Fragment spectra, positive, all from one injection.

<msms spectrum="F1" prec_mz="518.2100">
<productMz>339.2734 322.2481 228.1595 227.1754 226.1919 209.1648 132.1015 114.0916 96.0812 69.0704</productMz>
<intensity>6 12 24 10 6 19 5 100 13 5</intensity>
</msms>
Small ions: 114.0916 C6H12NO+, 96.0812 C6H10N+, 69.0704 C5H9+. It comes off at 141 s.

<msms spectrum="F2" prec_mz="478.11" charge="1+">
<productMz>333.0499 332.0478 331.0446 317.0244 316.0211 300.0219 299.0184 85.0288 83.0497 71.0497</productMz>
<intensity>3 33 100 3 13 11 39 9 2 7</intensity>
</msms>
Small ions: 85.0288 C4H5O2+, 71.0497 C4H7O+. It comes off at 148 s.

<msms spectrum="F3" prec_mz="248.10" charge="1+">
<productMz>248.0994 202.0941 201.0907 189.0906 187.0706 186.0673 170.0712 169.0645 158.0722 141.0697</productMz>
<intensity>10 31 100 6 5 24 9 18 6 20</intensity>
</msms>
Unassigned. It comes off at 158 s.

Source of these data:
Species: Euphorbiaceae
Instrument: Q-Exactive Plus
Preparation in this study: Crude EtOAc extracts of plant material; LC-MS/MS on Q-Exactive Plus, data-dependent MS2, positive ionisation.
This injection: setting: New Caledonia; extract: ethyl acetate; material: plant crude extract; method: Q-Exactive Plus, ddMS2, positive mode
Dataset: New Caledonian Euphorbiaceae part2
